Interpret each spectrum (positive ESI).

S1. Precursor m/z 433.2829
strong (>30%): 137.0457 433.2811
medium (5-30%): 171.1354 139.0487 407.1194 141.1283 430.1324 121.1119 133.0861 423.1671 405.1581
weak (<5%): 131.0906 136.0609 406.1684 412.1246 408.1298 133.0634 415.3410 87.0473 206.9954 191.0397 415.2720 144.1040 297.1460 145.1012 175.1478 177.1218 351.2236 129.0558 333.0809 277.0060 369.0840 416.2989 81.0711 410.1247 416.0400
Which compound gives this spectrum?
Fragments with one fitting formula: 137.0457 C5H5N4O+, 133.0861 C6H13O3+. Observed at 5.1 min.

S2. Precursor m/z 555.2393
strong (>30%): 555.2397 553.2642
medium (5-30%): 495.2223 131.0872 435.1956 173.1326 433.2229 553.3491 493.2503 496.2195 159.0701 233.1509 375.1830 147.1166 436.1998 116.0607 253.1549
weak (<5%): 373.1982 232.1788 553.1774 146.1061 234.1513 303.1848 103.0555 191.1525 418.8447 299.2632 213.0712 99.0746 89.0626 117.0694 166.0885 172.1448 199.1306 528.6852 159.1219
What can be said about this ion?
Tentative composition C25H40NaO12+. A better scan would help confirm this. Observed at 5.1 min.

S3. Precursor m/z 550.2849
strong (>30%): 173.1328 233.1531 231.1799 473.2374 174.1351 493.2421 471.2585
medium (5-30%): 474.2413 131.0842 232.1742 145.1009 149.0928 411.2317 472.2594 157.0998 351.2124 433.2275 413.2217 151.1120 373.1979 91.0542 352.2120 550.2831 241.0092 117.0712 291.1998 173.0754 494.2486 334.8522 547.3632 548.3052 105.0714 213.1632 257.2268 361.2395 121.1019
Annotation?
Tentative composition C25H44NO12+. A better scan would help confirm this. Observed at 5.1 min.

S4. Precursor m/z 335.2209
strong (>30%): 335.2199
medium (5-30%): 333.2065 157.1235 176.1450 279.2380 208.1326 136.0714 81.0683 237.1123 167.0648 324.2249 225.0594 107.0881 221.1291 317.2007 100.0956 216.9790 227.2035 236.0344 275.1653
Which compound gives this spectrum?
Tentative composition C20H31O4+. Observed at 5.1 min.

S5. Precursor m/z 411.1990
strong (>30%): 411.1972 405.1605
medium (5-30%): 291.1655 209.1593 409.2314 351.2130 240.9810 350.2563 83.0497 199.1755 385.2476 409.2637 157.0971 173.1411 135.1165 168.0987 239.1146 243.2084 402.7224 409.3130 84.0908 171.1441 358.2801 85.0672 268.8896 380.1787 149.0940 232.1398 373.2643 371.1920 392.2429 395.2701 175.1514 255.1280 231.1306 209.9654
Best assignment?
Tentative composition C19H32NaO8+. A better scan would help confirm this. Observed at 5.1 min.

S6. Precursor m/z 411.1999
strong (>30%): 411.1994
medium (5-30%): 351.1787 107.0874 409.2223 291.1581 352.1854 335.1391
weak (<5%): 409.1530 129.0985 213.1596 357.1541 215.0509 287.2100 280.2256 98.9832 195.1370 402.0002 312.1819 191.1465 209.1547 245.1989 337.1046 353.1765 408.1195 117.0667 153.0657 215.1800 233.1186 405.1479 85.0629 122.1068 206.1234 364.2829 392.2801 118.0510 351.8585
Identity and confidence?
Tentative composition C19H32NaO8+. A better scan would help confirm this. Observed at 5.1 min.

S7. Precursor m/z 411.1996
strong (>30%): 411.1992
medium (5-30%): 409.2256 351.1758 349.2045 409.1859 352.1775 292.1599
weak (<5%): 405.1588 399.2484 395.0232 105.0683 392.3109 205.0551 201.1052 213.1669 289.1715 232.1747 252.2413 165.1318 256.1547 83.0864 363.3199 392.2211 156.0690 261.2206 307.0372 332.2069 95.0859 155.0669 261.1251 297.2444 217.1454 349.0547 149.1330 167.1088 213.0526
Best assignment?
Tentative composition C19H32NaO8+. A better scan would help confirm this. Observed at 5.1 min.

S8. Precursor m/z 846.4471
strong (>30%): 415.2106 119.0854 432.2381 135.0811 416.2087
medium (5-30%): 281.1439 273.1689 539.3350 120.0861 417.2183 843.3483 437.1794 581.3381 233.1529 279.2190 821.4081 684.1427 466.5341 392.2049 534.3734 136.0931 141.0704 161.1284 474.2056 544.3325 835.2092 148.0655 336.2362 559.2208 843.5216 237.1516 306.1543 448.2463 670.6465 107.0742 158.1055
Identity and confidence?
Fragments with one fitting formula: 161.1284 C7H17N2O2+, 141.0704 C11H9+, 135.0811 C9H11O+, 119.0854 C9H11+. Observed at 5.2 min.

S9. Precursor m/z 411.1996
strong (>30%): 411.1994 [C19H32NaO8+ (precursor)] 149.1329 [C11H17+]
medium (5-30%): 351.1790 409.2197 107.0852 [C8H11+] 291.1621 409.3446
weak (<5%): 93.0713 119.0840 352.1746 121.1025 91.0546 [C7H7+] 150.1354 207.0692 116.9969 244.1419 243.1733 [C17H23O+] 387.1658 405.1755 113.0608 211.1491 [C16H19+] 267.1968 [C16H27O3+] 86.0662 396.1532 405.0725 130.0948 189.0785 203.0937 340.1404 289.1770 [C16H26NaO3+] 291.1273 370.8271 122.1069 174.0868 250.0601 318.2418
Identity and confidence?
Ion C19H32NaO8+, likely [M+Na]+ of C19H32O8; structure open. Likely class: Carboxylic acids and derivatives. A better scan would help confirm this. Confidence 0.92. Observed at 5.2 min.

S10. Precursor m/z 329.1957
strong (>30%): 149.1320 [C11H17+]
medium (5-30%): 150.1358 107.0870 93.0697 [C7H9+] 81.0717 108.0885 101.0227 [C4H5O3+] 138.1223 139.1007 193.1349 110.0694 165.1309 85.0663 85.1014 [C6H13+] 168.1488 253.1198 277.2136 207.1755 122.0880 217.1511
weak (<5%): 148.1248 203.1555 149.1107 210.1179 269.2216 121.0986 289.8867 313.2182 130.0504 214.0894 221.1876 236.1704 138.1729 148.0552 187.1402 149.0612
What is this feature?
Ion C17H29O6+, likely [M+H]+ of C17H28O6; structure open. Confidence 0.78. Observed at 5.2 min.

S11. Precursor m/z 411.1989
strong (>30%): 411.1972 [C19H32NaO8+ (precursor)]
medium (5-30%): 149.1332 [C11H17+] 409.2193 351.1774 [C17H28NaO6+] 121.1003 [C9H13+]
weak (<5%): 291.1533 107.0835 231.1814 349.1960 150.1377 351.1277 83.0879 405.1680 79.0533 [C6H7+] 353.2075 119.0837 352.1774 231.1402 390.0936 81.0663 232.1501 409.2893 351.1017 192.1115 269.1684 323.2313 394.3521 93.0672 149.1012 177.7845 188.1461 210.1827 263.1136 [C11H19O7+] 344.2561 95.0846 [C7H11+] 357.2131
Annotation?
Tentative composition C19H32NaO8+. A better scan would help confirm this. Confidence 0.86. Observed at 5.2 min.

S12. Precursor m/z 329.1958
strong (>30%): 149.1333 [C11H17+]
medium (5-30%): 150.1359 107.0834 95.0864 [C7H11+] 93.0707 [C7H9+] 277.2092 195.7742 121.1018 [C9H13+] 79.0525 132.0903 269.1731 105.0703 [C8H9+] 295.2220
weak (<5%): 209.1576 120.0895 167.1467 249.0957 266.2198 108.0918 187.0289 81.0700 297.2526 125.9588 165.1642 189.1625 309.2050 111.0502 293.2164 272.9411 148.9494 179.1412 122.1050 173.1172 212.1454 263.1743 111.0837
Identity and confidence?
Ion C17H29O6+, likely [M+H]+ of C17H28O6; structure open. A better scan would help confirm this. Confidence 0.88. Observed at 5.2 min.

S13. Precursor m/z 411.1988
strong (>30%): 411.1986 [C19H32NaO8+ (precursor)]
medium (5-30%): 149.1328 [C11H17+] 351.1779 [C17H28NaO6+] 409.2216
weak (<5%): 150.1361 107.0840 405.1649 231.1392 269.1796 119.0862 [C9H11+] 349.0753 352.1763 121.1014 [C9H13+] 83.0101 [C2H4NaO2+] 349.1935 368.6718 157.1021 [C12H13+] 203.1368 280.2373 291.2201 389.1650 233.2287 111.0810 [C7H11O+] 185.0354 251.1437 [C18H19O+] 409.1501 387.1533 129.0701 [C10H9+] 371.3768 91.0524 273.2477 351.1067 95.0841 332.0948 391.2762 87.0306
Identity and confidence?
Tentative composition C19H32NaO8+. Confidence 0.88. Observed at 5.2 min.

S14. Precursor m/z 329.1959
strong (>30%): 149.1325 [C11H17+]
medium (5-30%): 295.2285 107.0867 121.1051 93.0702 [C7H9+] 79.0543 [C6H7+] 277.2273 135.0458 148.0625 95.0870 207.1780 149.1079 314.0869 155.1161 181.0111 105.0762 168.1412 228.2356 119.0837 197.0663
weak (<5%): 95.0454 153.1610 173.1181 [C9H17O3+] 100.1105 141.1251 296.0445 296.2234 322.8665 313.1638 [C16H25O6+] 81.0716 327.2802 132.9583 163.1135 246.1836 83.0532 175.0389
Annotation?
Ion C17H29O6+, likely [M+H]+ of C17H28O6; structure open. A better scan would help confirm this. Confidence 0.88. Observed at 5.2 min.

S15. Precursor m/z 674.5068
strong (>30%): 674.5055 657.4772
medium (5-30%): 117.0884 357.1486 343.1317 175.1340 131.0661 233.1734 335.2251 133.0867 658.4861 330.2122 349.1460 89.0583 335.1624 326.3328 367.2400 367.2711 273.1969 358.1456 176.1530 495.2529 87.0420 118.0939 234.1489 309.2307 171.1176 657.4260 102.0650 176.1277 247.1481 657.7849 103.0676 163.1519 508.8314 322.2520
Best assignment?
Tentative composition C33H72NO12+. A better scan would help confirm this. Observed at 5.2 min.

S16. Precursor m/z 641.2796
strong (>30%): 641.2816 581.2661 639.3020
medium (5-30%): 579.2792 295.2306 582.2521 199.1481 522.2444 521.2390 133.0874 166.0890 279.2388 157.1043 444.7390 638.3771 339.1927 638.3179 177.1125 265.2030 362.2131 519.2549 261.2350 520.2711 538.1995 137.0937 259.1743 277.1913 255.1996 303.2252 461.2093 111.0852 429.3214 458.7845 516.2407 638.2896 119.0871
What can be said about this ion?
Tentative composition C29H46NaO14+. A better scan would help confirm this. Some main peaks are unassigned, so the spectrum may be mixed. Observed at 5.2 min.

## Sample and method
Species: Homo sapiens
Mass spectrometer: maXis impact HD
Preparation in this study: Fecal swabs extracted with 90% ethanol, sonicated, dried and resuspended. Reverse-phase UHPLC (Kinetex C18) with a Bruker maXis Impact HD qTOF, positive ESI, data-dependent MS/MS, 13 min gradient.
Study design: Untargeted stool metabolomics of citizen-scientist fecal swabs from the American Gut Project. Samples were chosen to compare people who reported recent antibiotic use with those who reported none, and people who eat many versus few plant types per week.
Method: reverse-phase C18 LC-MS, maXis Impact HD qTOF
Material: stool (fecal swab)
Extract: 90% ethanol-water
Project: American Gut Phase 1 - Metabolomics
Tags: human, stool, fecal, metabolome
